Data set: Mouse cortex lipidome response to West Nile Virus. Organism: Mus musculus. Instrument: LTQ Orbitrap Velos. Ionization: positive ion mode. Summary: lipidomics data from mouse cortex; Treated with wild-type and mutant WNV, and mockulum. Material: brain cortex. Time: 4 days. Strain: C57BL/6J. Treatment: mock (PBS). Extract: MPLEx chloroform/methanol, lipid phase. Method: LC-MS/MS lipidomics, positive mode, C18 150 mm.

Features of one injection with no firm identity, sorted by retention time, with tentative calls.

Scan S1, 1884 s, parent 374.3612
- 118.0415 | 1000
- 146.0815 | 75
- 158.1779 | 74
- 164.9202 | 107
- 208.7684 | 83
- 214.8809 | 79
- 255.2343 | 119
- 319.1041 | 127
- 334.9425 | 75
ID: Ranked ion formulas (unconfirmed): C22H48NO3+ 0.13.

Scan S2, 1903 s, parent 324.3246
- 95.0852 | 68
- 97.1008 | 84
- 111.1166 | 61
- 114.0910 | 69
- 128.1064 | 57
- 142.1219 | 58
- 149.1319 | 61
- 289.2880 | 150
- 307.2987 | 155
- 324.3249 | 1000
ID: Likely formula C21H41NO ([M+H]+, ion C21H42NO+). Class: Fatty Acyls. Confidence 0.94.
Fragment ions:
324.3249: C21H42NO+ (precursor)
307.2987: C21H39O+
289.2880: C21H37+
149.1319: C11H17+
142.1219: C8H16NO+
128.1064: C7H14NO+
114.0910: C6H12NO+
111.1166: C8H15+
97.1008: C7H13+
95.0852: C7H11+

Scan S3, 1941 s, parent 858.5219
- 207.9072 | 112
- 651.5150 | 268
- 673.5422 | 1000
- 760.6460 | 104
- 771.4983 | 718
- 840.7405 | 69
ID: Likely formula C46H78NO10P ([M+Na]+, ion C46H78NNaO10P+). Class: Glycerophospholipids. This scan alone may not settle the call. Confidence 0.91.

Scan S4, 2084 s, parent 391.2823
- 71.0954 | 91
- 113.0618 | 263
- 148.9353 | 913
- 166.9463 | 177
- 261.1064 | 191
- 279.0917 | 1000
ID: Tentative composition C24H39O4+. Much of the strong signal is not assigned to this ion.

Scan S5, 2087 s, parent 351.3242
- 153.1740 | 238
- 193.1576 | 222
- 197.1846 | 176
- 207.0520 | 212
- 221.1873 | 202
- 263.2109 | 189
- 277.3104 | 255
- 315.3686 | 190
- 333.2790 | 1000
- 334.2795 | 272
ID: Tentative composition C23H43O2+. This scan alone may not settle the call. Much of the strong signal is not assigned to this ion.

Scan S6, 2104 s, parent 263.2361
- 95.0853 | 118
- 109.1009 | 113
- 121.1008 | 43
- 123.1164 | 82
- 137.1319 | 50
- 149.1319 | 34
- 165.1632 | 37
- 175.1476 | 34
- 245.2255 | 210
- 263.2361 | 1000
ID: Probably FA 18:2, C18H32O2, as [M+H-H2O]+. Confidence 0.72.
Fragment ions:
263.2361: C18H31O+ (precursor)
245.2255: C18H29+
175.1476: C13H19+
165.1632: C12H21+
149.1319: C11H17+
137.1319: C10H17+
123.1164: C9H15+
121.1008: C9H13+
109.1009: C8H13+
95.0853: C7H11+

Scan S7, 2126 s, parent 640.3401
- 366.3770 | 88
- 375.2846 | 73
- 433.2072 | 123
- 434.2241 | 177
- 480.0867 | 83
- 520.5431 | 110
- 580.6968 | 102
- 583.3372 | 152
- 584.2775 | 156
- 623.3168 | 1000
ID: Precursor loses NH3 to 623.3168, C4H8 to 584.2775. Ranked ion formulas (unconfirmed): C31H50N3O11+ 0.24.

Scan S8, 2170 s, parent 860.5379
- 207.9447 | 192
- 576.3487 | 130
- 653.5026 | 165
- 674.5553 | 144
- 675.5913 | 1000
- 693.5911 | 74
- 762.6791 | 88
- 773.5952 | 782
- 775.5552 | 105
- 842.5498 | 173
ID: Tentative composition C48H79NO10P+. Another ion of the same compound would help confirm this.

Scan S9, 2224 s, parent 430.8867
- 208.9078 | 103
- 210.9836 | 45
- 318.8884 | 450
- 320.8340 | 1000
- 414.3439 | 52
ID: Reads as inorganic or metal-containing ion. Confidence 0.80.

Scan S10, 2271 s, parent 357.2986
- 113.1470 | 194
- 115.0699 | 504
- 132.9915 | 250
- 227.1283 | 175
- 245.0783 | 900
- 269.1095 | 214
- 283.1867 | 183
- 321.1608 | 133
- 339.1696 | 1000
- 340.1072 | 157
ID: Tentative composition C21H41O4+. Much of the strong signal is not assigned to this ion.

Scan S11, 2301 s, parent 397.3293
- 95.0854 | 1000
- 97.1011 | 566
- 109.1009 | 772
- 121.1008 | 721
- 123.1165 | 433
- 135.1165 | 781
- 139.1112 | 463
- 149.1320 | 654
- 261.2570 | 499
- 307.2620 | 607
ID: Tentative composition C24H45O4+. Confidence 0.78.
Fragment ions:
307.2620: C20H35O2+
261.2570: C19H33+
149.1320: C11H17+
139.1112: C9H15O+
135.1165: C10H15+
123.1165: C9H15+
121.1008: C9H13+
109.1009: C8H13+
97.1011: C7H13+
95.0854: C7H11+

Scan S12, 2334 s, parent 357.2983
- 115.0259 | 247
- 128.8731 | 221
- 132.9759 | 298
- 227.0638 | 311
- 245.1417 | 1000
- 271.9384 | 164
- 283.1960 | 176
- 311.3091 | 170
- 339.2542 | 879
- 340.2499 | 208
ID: Tentative composition C21H41O4+. This scan alone may not settle the call. Much of the strong signal is not assigned to this ion.

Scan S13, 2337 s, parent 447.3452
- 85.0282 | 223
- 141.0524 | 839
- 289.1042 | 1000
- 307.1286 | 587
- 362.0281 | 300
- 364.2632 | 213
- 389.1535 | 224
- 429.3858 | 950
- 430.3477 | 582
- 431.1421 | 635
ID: Tentative composition C28H47O4+. This scan alone may not settle the call. Much of the strong signal is not assigned to this ion.

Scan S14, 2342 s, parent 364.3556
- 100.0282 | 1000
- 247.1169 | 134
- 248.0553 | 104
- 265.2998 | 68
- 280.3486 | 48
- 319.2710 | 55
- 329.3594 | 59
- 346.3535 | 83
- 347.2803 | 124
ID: Tentative composition C24H46NO+. This scan alone may not settle the call. Much of the strong signal is not assigned to this ion.

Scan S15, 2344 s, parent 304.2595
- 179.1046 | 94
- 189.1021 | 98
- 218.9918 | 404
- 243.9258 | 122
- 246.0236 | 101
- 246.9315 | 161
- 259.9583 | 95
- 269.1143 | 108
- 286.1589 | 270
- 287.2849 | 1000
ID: Ion formula C18H35NNaO+; adduct and structure open. Another ion of the same compound would help confirm this.

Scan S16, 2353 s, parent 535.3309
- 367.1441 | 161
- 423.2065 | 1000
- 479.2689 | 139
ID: Precursor loses C4H8 to 479.2689. Ranked ion formulas (unconfirmed): C34H48O3P+ 0.24.

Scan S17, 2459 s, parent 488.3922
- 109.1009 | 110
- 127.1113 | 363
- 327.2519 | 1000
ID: Tentative composition C27H54NO6+.
Fragment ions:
327.2519: C19H35O4+
127.1113: C8H15O+
109.1009: C8H13+

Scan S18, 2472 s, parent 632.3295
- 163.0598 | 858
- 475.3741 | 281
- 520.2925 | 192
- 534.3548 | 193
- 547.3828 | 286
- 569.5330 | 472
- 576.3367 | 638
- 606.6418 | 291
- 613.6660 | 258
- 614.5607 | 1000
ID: Precursor loses H3PO4 to 534.3548. Fragments with one fitting formula: 163.0598 C6H11O5+.

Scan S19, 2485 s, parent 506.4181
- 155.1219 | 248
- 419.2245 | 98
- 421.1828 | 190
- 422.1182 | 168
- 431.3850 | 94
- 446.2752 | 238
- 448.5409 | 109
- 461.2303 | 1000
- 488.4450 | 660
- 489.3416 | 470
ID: Tentative composition C31H56NO4+. This scan alone may not settle the call. Much of the strong signal is not assigned to this ion.

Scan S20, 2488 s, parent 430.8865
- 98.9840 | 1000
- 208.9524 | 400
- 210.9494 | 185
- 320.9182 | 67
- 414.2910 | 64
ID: Reads as inorganic or metal-containing ion. Confidence 0.80.

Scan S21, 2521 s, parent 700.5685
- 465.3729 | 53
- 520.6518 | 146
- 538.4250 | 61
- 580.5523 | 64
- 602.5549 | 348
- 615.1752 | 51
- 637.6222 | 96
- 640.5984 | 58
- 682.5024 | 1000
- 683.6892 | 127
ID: Ion formula C40H78NO8+; adduct and structure open. This scan alone may not settle the call. Much of the strong signal is not assigned to this ion.

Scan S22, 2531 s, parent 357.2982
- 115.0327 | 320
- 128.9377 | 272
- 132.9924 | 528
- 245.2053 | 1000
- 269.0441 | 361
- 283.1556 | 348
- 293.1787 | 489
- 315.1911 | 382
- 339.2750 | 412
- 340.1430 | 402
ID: Tentative composition C21H41O4+. This scan alone may not settle the call.

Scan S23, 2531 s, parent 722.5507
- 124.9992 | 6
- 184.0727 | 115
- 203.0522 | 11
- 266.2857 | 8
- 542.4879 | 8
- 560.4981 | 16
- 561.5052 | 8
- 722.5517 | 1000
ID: Precursor loses C6H10O5 to 560.4981. Ranked ion formulas (unconfirmed): C40H77NNaO8+ 0.26.

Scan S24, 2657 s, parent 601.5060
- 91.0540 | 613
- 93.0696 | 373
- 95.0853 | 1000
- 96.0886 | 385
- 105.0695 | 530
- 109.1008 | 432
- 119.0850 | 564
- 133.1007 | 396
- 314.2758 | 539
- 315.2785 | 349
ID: Fragments with one fitting formula: 133.1007 C10H13+, 119.0850 C9H11+, 109.1008 C8H13+, 105.0695 C8H9+, 95.0853 C7H11+, 93.0696 C7H9+, 91.0540 C7H7+.

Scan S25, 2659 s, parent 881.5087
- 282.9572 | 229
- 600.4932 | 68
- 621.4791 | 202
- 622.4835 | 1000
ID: Probably PI 36:4, C45H79O13P, as [M+Na]+. Confidence 0.72.

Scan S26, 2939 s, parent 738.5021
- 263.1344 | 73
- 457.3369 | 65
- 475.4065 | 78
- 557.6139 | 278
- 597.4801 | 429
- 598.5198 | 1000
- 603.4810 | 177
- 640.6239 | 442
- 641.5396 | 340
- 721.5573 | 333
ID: Probably PE 36:5, C41H72NO8P, as [M+H]+.

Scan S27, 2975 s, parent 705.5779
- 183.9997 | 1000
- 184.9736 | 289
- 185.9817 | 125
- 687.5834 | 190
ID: Tentative composition C39H80N2O6P+. What was isolated is the M+2 isotope of that ion. Confidence 0.75.

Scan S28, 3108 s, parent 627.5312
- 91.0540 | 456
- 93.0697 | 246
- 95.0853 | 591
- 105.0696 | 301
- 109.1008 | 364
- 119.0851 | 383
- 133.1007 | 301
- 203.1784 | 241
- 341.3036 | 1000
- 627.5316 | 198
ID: Tentative composition C41H71O4+.
Fragment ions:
627.5316: C41H71O4+ (precursor)
341.3036: C21H41O3+
203.1784: C15H23+
133.1007: C10H13+
119.0851: C9H11+
109.1008: C8H13+
105.0696: C8H9+
95.0853: C7H11+
93.0697: C7H9+
91.0540: C7H7+

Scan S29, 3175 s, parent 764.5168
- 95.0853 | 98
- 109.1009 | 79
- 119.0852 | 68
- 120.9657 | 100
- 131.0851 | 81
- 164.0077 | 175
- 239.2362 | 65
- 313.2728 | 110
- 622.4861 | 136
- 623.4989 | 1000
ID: Ion formula C43H75NO8P+; adduct and structure open.

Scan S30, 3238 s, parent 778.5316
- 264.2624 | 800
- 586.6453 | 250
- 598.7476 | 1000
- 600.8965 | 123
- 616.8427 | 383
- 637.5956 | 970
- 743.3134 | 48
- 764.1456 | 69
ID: Ion formula C44H77NO8P+; adduct and structure open. This scan alone may not settle the call. Much of the strong signal is not assigned to this ion.

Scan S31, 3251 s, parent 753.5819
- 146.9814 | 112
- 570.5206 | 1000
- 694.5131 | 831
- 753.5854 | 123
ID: Probably SM 36:1;O2, C41H83N2O6P, as [M+Na]+. Confidence 0.80.
Fragment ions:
753.5854: C41H83N2NaO6P+ (precursor)
694.5131: C38H74NNaO6P+
146.9814: C2H5NaO4P+

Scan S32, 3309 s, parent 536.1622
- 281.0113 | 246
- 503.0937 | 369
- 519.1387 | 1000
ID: Reads as siloxane background ion. This scan alone may not settle the call. Confidence 0.93.

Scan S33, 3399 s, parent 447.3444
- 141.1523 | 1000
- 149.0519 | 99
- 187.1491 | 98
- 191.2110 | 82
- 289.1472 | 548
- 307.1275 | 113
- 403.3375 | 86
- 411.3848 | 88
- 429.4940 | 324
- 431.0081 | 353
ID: Tentative composition C28H47O4+. This scan alone may not settle the call. Much of the strong signal is not assigned to this ion.

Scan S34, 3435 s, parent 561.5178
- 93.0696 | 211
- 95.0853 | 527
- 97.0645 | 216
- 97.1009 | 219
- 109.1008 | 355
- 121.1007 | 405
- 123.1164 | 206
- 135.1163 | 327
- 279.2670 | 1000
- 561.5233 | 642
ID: Likely formula C37H68O3 ([M+H]+, ion C37H69O3+). Confidence 0.81.
Fragment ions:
561.5233: C37H69O3+ (precursor)
279.2670: C19H35O+
135.1163: C10H15+
123.1164: C9H15+
121.1007: C9H13+
109.1008: C8H13+
97.1009: C7H13+
97.0645: C6H9O+
95.0853: C7H11+
93.0696: C7H9+
